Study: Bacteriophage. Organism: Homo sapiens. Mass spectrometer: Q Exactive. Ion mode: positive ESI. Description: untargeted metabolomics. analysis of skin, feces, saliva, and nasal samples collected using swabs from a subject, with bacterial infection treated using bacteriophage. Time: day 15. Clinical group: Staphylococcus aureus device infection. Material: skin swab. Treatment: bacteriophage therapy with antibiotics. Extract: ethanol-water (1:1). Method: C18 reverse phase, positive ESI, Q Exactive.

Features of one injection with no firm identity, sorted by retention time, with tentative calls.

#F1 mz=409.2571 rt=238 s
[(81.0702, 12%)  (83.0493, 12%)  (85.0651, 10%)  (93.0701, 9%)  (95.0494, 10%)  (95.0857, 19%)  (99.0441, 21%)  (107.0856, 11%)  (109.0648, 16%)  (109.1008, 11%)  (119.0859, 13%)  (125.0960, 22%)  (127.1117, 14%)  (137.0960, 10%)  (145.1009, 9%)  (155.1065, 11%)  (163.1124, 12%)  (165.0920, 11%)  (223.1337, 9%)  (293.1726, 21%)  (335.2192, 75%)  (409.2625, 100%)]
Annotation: Low-mass fragments fit 127.1117 C8H15O+, 125.0960 C8H13O+, 109.0648 C7H9O+, 99.0441 C5H7O2+, 95.0857 C7H11+. Tentative formulas, best first: C21H36F3O4+ (score 0.10, explains 100%). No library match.

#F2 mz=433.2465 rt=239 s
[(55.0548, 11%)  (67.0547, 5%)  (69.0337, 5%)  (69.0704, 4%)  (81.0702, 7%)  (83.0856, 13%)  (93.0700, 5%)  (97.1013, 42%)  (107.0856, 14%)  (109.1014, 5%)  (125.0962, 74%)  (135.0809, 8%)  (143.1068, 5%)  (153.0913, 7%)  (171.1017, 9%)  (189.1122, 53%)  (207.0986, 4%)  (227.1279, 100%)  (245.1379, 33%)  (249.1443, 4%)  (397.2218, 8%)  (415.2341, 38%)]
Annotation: Probably not a sample metabolite as such: magnesium adduct ion, MgC18H39N3O5S+.

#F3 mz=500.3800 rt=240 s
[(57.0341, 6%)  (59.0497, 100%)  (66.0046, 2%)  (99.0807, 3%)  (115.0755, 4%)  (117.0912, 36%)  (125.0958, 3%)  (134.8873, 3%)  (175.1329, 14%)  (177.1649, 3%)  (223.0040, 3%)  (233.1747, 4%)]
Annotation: Likely PPG (8), CC(O)COC(C)COC(C)COC(C)COC(C)COC(C)COC(C)COC(C)CO (C24H50O9, [M+NH4]+). Likely class: Organooxygen compounds.
Candidates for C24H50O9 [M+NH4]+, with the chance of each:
  PPG (8), CC(O)COC(C)COC(C)COC(C)COC(C)COC(C)COC(C)COC(C)CO: 0.72
  CC(O)COC(C)COC(C)COC(C)COCC(C)OCC(C)OCC(C)OCC(C)O: 0.06
  something else: 0.22

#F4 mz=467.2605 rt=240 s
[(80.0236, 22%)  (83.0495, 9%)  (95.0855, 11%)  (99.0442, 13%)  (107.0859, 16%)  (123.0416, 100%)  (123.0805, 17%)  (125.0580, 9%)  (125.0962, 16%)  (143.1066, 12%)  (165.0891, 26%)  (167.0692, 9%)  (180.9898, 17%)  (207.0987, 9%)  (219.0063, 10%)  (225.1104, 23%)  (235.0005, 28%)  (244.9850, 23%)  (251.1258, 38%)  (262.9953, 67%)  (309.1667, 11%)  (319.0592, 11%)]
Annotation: Low-mass fragments fit 143.1066 C8H15O2+, 125.0962 C8H13O+, 123.0805 C8H11O+, 107.0859 C8H11+, 99.0442 C5H7O2+. No confident formula. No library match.

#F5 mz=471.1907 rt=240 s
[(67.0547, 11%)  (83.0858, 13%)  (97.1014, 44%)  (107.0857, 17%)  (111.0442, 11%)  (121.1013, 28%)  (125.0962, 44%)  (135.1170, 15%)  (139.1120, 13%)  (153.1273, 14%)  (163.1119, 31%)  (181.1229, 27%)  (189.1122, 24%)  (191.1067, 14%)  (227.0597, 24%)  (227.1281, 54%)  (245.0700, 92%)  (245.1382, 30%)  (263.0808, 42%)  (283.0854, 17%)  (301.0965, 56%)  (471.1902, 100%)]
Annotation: Low-mass fragments fit 163.1119 C11H15O+, 125.0962 C8H13O+, 121.1013 C9H13+, 107.0857 C8H11+, 97.1014 C7H13+. Tentative formulas, best first: C19H37O9P2+ (score 0.25, explains 100%). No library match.

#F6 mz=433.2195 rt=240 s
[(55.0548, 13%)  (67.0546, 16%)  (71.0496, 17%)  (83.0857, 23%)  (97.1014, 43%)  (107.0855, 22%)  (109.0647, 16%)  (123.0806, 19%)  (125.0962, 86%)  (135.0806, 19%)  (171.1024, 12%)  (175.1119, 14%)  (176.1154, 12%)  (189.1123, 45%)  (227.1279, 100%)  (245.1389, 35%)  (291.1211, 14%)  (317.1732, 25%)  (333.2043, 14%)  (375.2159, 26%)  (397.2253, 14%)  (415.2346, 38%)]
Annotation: Low-mass fragments fit 135.0806 C9H11O+, 125.0962 C8H13O+, 107.0855 C8H11+, 97.1014 C7H13+, 83.0857 C6H11+. Tentative formulas, best first: C22H34NaO7+ (score 0.13, explains 91%). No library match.

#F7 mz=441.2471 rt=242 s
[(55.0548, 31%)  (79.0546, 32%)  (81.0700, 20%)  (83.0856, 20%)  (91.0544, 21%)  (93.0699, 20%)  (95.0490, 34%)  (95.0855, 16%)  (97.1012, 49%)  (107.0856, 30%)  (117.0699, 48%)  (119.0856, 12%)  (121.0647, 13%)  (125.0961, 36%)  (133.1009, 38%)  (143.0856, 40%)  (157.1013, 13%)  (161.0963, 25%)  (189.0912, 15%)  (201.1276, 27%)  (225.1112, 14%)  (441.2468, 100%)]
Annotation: Best ion formula, uncertain: C21H38NaO8+. Another ion of the same compound would help confirm this.

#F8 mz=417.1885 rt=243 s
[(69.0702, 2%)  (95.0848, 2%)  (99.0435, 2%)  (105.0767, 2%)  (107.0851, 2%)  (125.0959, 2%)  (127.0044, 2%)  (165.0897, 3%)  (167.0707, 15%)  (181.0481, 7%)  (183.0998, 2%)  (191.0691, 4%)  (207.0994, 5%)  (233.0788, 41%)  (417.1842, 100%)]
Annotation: Low-mass fragments fit 167.0707 C9H11O3+, 125.0959 C8H13O+, 107.0851 C8H11+, 69.0702 C5H9+. No confident formula. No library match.

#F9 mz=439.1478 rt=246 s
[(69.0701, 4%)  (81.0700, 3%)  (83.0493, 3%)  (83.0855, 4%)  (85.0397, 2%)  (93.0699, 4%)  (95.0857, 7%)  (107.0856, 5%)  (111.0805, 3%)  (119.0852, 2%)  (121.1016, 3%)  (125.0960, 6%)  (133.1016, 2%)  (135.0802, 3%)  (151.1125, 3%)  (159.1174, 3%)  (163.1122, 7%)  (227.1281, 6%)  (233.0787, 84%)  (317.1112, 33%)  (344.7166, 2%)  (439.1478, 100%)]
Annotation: Ion C21H24N2NaO7+, likely [M+Na]+ of C21H24N2O7; structure open. Likely class: Benzene and substituted derivatives.

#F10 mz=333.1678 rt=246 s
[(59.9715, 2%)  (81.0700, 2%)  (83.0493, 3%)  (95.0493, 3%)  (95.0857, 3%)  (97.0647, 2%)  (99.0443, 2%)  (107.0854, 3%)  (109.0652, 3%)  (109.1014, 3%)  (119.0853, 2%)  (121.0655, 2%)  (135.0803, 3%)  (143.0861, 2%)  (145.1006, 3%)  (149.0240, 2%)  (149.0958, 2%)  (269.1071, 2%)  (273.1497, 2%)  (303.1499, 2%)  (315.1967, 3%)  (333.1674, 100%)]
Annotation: Best ion formula, uncertain: C17H26NaO5+.

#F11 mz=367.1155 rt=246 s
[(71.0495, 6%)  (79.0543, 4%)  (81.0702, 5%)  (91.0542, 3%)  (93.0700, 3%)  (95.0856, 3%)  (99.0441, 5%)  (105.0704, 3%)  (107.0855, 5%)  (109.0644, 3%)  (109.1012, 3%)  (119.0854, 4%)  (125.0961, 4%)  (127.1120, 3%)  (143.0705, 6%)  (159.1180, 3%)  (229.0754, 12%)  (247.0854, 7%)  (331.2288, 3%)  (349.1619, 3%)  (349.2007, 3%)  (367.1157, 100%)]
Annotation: Best ion formula, uncertain: C19H20NaO6+.
Candidates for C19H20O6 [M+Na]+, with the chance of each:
  O=C(O)Cc1ccc(OCCCOc2ccc(CC(=O)O)cc2)cc1: 0.04
  COc1cc(OC)cc(C(=CC(=O)O)c2ccc(OC)c(OC)c2)c1: 0.03
  COc1ccc(C(=O)Cc2cc(OC)c(OC)cc2C=O)cc1OC: 0.03
  something else: 0.90

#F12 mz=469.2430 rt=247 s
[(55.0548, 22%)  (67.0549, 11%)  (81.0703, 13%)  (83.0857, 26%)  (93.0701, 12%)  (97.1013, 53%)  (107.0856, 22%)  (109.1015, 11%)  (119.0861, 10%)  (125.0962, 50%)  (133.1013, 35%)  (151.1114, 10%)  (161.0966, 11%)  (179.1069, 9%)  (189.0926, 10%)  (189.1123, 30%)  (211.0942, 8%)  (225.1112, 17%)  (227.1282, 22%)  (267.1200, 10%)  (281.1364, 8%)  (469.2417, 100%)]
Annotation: Best ion formula, uncertain: C24H37O9+.

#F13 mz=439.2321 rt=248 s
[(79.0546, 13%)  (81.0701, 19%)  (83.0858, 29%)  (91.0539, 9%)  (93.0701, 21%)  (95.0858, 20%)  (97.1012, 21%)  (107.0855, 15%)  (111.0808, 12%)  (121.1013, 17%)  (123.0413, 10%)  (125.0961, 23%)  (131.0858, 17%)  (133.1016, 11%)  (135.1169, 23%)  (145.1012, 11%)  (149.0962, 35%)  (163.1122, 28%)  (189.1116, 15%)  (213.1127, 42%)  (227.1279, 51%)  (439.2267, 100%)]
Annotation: Low-mass fragments fit 163.1122 C11H15O+, 149.0962 C10H13O+, 135.1169 C10H15+, 125.0961 C8H13O+, 83.0858 C6H11+. Tentative formulas, best first: C23H35O8+ (score 0.32, explains 92%). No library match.

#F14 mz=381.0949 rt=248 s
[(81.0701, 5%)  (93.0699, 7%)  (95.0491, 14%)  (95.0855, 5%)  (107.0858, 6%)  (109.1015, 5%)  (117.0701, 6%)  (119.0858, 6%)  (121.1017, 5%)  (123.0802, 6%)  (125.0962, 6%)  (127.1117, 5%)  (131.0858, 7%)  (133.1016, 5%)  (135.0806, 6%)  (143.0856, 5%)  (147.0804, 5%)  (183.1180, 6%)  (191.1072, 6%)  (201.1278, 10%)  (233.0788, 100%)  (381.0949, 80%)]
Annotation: Ion C19H18NaO7+, likely [M+Na]+ of C19H18O7; structure open. This scan alone may not settle the call.

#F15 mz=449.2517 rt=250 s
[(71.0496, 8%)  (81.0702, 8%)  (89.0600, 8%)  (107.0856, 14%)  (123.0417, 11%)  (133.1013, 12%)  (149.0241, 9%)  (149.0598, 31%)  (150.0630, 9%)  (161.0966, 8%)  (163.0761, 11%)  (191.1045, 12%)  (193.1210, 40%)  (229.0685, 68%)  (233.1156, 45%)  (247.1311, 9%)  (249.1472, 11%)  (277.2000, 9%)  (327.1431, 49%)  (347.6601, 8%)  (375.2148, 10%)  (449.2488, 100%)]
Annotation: Best ion formula, uncertain: C23H38NaO7+.

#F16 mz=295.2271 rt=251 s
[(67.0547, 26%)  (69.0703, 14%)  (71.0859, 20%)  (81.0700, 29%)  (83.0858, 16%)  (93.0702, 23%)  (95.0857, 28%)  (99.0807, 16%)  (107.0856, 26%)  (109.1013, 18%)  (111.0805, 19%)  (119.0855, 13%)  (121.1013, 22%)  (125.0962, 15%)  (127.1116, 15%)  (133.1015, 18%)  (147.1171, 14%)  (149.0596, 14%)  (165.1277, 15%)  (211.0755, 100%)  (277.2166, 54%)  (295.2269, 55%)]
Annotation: Mass differences fit H2O to 277.2166. The ion is C18H31O3+.

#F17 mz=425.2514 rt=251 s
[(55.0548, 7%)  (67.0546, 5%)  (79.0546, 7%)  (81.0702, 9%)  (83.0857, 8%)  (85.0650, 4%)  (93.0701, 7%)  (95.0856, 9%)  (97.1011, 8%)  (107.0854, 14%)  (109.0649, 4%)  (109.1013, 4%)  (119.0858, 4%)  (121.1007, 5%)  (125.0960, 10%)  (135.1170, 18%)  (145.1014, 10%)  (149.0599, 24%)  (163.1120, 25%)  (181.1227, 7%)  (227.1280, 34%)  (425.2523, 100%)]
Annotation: Best ion formula, uncertain: C21H38NaO7+. Another ion of the same compound would help confirm this.

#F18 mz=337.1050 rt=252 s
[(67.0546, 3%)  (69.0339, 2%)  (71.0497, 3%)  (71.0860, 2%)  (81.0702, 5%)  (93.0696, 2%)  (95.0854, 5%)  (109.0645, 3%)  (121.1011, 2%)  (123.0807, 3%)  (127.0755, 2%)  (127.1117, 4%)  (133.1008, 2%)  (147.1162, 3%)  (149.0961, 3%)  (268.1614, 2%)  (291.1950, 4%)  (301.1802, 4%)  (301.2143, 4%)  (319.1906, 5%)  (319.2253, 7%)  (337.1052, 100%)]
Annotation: Best ion formula, uncertain: C15H22KO6+.

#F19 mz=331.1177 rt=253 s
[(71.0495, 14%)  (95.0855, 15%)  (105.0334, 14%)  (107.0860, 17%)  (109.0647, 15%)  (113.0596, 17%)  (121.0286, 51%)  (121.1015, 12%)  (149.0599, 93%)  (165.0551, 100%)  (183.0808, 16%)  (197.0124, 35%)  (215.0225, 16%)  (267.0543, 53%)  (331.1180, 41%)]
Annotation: Best ion formula, uncertain: C18H19O6+.
Candidates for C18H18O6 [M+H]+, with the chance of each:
  O=C(OCCOCCOC(=O)c1ccc(O)cc1)c1ccccc1 (in silico): 0.09
  O=C(OCCOCCOC(=O)c1ccccc1O)c1ccccc1 (in silico): 0.08
  something else: 0.83

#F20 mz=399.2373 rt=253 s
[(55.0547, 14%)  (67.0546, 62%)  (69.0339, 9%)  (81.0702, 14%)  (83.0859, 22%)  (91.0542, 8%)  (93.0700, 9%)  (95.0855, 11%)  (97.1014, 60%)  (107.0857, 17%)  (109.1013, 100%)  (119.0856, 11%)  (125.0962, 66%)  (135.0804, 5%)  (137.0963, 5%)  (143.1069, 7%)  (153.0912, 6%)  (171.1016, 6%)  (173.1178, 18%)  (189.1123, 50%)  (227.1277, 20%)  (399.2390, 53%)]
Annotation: Ion C21H35O7+, likely [M+H]+ of C21H34O7; structure open.

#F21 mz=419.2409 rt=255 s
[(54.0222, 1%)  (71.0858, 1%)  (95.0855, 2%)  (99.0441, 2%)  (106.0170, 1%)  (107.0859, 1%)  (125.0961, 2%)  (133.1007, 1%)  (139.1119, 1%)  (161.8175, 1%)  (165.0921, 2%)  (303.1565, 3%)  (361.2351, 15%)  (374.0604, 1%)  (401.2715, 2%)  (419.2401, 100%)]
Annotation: Best ion formula, uncertain: C22H36NaO6+.

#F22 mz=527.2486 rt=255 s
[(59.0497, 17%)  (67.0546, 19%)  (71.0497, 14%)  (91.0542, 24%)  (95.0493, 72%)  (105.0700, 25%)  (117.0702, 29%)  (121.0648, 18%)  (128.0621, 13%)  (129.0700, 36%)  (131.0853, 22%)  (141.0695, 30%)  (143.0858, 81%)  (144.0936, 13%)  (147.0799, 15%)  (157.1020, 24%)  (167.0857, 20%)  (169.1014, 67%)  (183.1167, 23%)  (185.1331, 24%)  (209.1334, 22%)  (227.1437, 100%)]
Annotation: Ion C26H39O11+, likely [M+H]+ of C26H38O11; structure open.
